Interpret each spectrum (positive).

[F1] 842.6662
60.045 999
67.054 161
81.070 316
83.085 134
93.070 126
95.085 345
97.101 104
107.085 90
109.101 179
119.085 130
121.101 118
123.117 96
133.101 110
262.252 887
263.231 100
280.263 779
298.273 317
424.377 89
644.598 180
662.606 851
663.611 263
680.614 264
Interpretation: Likely the lipid HexCer 42:2;O4 (C48H91NO10, [M+H]+). Observed at 10.9 min.
Peaks: 60.045 C2H6NO+; 67.054 C5H7+; 81.070 C6H9+; 83.085 C6H11+; 93.070 C7H9+; 95.085 C7H11+; 97.101 C7H13+; 107.085 C8H11+; 109.101 C8H13+; 119.085 C9H11+; 121.101 C9H13+; 123.117 C9H15+; 133.101 C10H13+; 262.252 C18H32N+; 280.263 C18H34NO+; 298.273 C18H36NO2+; 424.377 C26H50NO3+; 662.606 C42H80NO4+ (C6H12O6 lost)

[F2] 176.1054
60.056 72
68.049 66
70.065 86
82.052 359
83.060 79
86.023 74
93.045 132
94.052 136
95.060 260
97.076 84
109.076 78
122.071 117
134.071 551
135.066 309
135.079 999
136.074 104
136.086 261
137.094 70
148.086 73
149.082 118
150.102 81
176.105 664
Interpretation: Fragments with one fitting formula: 149.082 C7H9N4+, 148.086 C8H10N3+, 136.086 C7H10N3+, 135.066 C6H7N4+, 134.071 C7H8N3+, 122.071 C6H8N3+, 109.076 C6H9N2+, 70.065 C4H8N+, 68.049 C4H6N+. Observed at 10.9 min.

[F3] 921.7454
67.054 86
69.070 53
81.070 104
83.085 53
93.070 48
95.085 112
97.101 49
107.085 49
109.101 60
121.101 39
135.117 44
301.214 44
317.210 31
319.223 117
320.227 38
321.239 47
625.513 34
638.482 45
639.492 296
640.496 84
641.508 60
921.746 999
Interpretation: Best ion formula, uncertain: C57H102NaO7+. Observed at 11.0 min.
Peaks: 67.054 C5H7+; 69.070 C5H9+; 81.070 C6H9+; 83.085 C6H11+; 93.070 C7H9+; 95.085 C7H11+; 97.101 C7H13+; 107.085 C8H11+; 109.101 C8H13+; 121.101 C9H13+; 135.117 C10H15+; 301.214 C18H30NaO2+; 317.210 C20H29O3+; 319.223 C18H32NaO3+; 321.239 C18H34NaO3+; 625.513 C39H70NaO4+; 639.492 C39H68NaO5+; 641.508 C39H70NaO5+; 921.746 C57H102NaO7+ precursor

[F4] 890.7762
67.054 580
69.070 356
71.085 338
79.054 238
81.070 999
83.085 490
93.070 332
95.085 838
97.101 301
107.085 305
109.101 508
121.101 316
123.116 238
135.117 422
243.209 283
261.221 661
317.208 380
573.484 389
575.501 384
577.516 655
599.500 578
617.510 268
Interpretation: Best ion formula, uncertain: C55H104NO7+. Observed at 11.0 min.
Peaks: 67.054 C5H7+; 69.070 C5H9+; 71.085 C5H11+; 79.054 C6H7+; 81.070 C6H9+; 83.085 C6H11+; 93.070 C7H9+; 95.085 C7H11+; 97.101 C7H13+; 107.085 C8H11+; 109.101 C8H13+; 121.101 C9H13+; 123.116 C9H15+; 135.117 C10H15+; 243.209 C18H27+; 261.221 C18H29O+; 575.501 C37H67O4+; 577.516 C37H69O4+

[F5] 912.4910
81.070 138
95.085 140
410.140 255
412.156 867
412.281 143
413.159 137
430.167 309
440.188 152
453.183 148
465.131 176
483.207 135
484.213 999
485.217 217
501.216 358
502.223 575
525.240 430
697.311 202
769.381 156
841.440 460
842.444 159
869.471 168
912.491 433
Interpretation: Fragments with one fitting formula: 95.085 C7H11+, 81.070 C6H9+. Observed at 11.0 min.

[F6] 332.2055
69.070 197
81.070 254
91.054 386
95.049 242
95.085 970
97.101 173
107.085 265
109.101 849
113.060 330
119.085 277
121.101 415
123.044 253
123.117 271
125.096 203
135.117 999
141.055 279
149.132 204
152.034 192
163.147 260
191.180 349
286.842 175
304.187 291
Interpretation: Best ion formula, uncertain: C16H30NO6+. This scan alone may not settle the call. Observed at 11.0 min.
Peaks: 69.070 C5H9+; 81.070 C6H9+; 91.054 C7H7+; 95.049 C6H7O+; 95.085 C7H11+; 97.101 C7H13+; 107.085 C8H11+; 109.101 C8H13+; 113.060 C6H9O2+; 119.085 C9H11+; 121.101 C9H13+; 123.044 C7H7O2+; 123.117 C9H15+; 125.096 C8H13O+; 135.117 C10H15+ (C6H15NO6 lost); 141.055 C7H9O3+ (C9H21NO3 lost); 149.132 C11H17+ (C5H13NO6 lost); 152.034 C7H6NO3+ (C9H24O3 lost); 163.147 C12H19+ (C4H11NO6 lost); 191.180 C14H23+ (C2H7NO6 lost)

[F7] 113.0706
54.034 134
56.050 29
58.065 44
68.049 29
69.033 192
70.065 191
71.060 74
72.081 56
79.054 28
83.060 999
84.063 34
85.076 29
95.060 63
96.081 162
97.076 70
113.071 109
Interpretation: C5H9N2O+; most likely C5H8N2O as [M+H]+. No structure assigned. Observed at 11.0 min.
Peaks: 54.034 C3H4N+ (C2H5NO lost); 58.065 C3H8N+ (C2HNO lost); 69.033 C4H5O+ (CH4N2 lost); 70.065 C4H8N+ (HNCO lost); 71.060 C3H7N2+ (C2H2O lost); 83.060 C4H7N2+ (CH2O lost); 95.060 C5H7N2+ (H2O lost); 113.071 C5H9N2O+ precursor

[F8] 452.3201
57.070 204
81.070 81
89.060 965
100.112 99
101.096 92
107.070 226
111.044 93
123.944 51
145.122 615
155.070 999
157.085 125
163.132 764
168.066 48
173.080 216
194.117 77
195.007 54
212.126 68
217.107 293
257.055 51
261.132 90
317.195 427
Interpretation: Tentatively Bis[2-(2-butoxyethoxy)ethyl] hexandioate, CCCCOCCOCCOC(=O)CCCCC(=O)OCCOCCOCCCC (C22H42O8, [M+NH4]+). Observed at 11.0 min.
Possible structures for C22H42O8 [M+NH4]+ (probability): Bis[2-(2-butoxyethoxy)ethyl] hexandioate, CCCCOCCOCCOC(=O)CCCCC(=O)OCCOCCOCCCC: 0.70; bis[2-(2-butoxyethoxy)ethyl] 2-propylpropanedioate, CCCCOCCOCCOC(=O)C(CCC)C(=O)OCCOCCOCCCC: 0.03; other: 0.27
Peaks: 57.070 C4H9+; 81.070 C6H9+; 89.060 C4H9O2+; 101.096 C6H13O+; 107.070 C4H11O3+; 111.044 C6H7O2+; 145.122 C8H17O2+; 155.070 C8H11O3+; 157.085 C8H13O3+; 163.132 C8H19O3+; 173.080 C8H13O4+; 194.117 C11H16NO2+; 217.107 C10H17O5+

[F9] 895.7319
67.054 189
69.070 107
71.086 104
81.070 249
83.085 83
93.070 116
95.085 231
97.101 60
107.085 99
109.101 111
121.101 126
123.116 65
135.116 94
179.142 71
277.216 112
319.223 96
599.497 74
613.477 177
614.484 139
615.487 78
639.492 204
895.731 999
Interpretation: Best ion formula, uncertain: C55H100NaO7+. Observed at 11.0 min.
Peaks: 67.054 C5H7+; 69.070 C5H9+; 71.086 C5H11+; 81.070 C6H9+; 83.085 C6H11+; 93.070 C7H9+; 95.085 C7H11+; 97.101 C7H13+; 107.085 C8H11+; 109.101 C8H13+; 121.101 C9H13+; 123.116 C9H15+; 135.116 C10H15+; 179.142 C12H19O+; 277.216 C18H29O2+; 319.223 C18H32NaO3+; 613.477 C37H66NaO5+; 895.731 C55H100NaO7+ precursor

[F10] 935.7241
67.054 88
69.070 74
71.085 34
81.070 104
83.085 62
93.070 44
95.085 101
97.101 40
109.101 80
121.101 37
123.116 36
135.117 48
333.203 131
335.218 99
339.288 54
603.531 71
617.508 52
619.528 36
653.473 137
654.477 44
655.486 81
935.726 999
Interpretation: Best ion formula, uncertain: C57H100NaO8+. Observed at 11.0 min.
Peaks: 67.054 C5H7+; 69.070 C5H9+; 71.085 C5H11+; 81.070 C6H9+; 83.085 C6H11+; 93.070 C7H9+; 95.085 C7H11+; 97.101 C7H13+; 109.101 C8H13+; 121.101 C9H13+; 123.116 C9H15+; 135.117 C10H15+; 333.203 C18H30NaO4+; 335.218 C18H32NaO4+; 339.288 C21H39O3+; 617.508 C37H70NaO5+; 619.528 C39H71O5+; 653.473 C39H66NaO6+; 935.726 C57H100NaO8+ precursor

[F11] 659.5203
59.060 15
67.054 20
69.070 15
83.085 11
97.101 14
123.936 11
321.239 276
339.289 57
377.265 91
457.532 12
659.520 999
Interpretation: C39H72NaO6+; most likely C39H72O6 as [M+Na]+. No structure assigned. Observed at 11.1 min.
Possible structures for C39H72O6 [M+Na]+ (probability): CCCCCCC(O)CC=CCCCCCCCC(=O)OCCCOC(=O)CCCCCCCC=CCC(O)CCCCCC: 0.11; CCCCCCC(O)CC=CCCCCCCCC(=O)OCC(C)OC(=O)CCCCCCCC=CCC(O)CCCCCC: 0.06; other: 0.83
Peaks: 67.054 C5H7+; 69.070 C5H9+; 97.101 C7H13+; 321.239 C18H34NaO3+; 339.289 C21H39O3+; 377.265 C21H38NaO4+; 659.520 C39H72NaO6+ precursor

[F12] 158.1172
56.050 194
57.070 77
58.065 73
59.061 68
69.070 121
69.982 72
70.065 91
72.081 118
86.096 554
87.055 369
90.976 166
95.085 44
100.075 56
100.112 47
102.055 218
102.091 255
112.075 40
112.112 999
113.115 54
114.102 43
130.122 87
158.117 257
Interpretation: C8H16NO2+; most likely C8H15NO2 as [M+H]+. No structure assigned. Observed at 11.1 min.
Possible structures for C8H15NO2 [M+H]+ (probability): 2-(ethenylamino)-4-methylpentanoic acid, C=CNC(CC(C)C)C(=O)O: 0.12; 2-methyl-4-(2-methylpropyl)-1,3-oxazolidin-5-one, CC(C)CC1NC(C)OC1=O: 0.04; other: 0.84
Peaks: 56.050 C3H6N+ (C5H10O2 lost); 57.070 C4H9+ (C4H7NO2 lost); 58.065 C3H8N+ (C5H8O2 lost); 69.070 C5H9+ (C3H7NO2 lost); 70.065 C4H8N+ (C4H8O2 lost); 72.081 C4H10N+ (C4H6O2 lost); 86.096 C5H12N+ (C3H4O2 lost); 95.085 C7H11+ (CH5NO2 lost); 100.075 C5H10NO+ (C3H6O lost); 100.112 C6H14N+ (C2H2O2 lost); 102.055 C4H8NO2+ (C4H8 lost); 102.091 C5H12NO+ (C3H4O lost); 112.112 C7H14N+ (CH2O2 lost); 130.122 C7H16NO+ (CO lost); 158.117 C8H16NO2+ precursor

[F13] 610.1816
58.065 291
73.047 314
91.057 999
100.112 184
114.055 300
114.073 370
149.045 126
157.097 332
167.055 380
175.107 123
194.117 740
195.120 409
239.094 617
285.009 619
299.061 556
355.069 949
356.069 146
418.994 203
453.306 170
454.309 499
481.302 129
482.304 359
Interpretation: Likely siloxane background ion. This scan alone may not settle the call. Observed at 11.1 min.

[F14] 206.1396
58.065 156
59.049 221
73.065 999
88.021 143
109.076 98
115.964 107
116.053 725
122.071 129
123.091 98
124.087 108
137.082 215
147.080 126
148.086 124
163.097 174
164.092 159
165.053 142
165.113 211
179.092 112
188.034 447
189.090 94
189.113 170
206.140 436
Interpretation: Best ion formula, uncertain: C10H16N5+. This ion alone may not settle the call. Observed at 11.1 min.

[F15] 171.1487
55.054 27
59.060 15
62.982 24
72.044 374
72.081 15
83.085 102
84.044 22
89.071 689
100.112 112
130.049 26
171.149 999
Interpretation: C9H19N2O+; most likely C9H18N2O as [M+H]+. No structure assigned. Observed at 11.2 min.
Possible structures for C9H18N2O [M+H]+ (probability): 3-Cyclohexyl-1,1-dimethylurea, CN(C)C(=O)NC1CCCCC1: 0.27; other: 0.73
Peaks: 72.044 C3H6NO+ (C6H13N lost); 83.085 C6H11+ (C3H8N2O lost); 89.071 C3H9N2O+ (C6H10 lost); 100.112 C6H14N+ (C3H5NO lost); 171.149 C9H19N2O+ precursor

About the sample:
Organism or sample type: Alternaria
MS platform: Q Exactive
Time: 3 weeks
Extract: ethyl acetate
Material: fungal culture extract
Method: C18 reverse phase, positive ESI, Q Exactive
Title: Chemical and Genetic Fungal Diversity
